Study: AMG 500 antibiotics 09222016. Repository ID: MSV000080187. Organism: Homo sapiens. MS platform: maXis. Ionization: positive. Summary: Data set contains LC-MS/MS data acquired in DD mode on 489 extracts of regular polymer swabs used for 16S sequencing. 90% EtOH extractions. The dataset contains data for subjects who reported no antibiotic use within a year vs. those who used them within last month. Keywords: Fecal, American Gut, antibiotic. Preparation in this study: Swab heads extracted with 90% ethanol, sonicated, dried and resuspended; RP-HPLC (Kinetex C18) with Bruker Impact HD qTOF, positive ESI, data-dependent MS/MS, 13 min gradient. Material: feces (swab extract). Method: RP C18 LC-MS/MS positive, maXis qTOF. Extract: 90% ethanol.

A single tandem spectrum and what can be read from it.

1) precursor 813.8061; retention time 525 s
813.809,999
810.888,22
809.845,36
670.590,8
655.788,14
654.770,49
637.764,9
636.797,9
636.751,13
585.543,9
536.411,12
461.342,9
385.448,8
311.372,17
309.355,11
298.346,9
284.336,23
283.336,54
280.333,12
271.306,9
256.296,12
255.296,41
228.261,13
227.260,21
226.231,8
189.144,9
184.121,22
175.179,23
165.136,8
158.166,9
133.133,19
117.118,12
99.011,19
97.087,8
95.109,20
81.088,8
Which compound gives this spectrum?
Low-mass fragments fit 158.166 C8H20N3+, 133.133 C6H17N2O+. No confident formula. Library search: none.
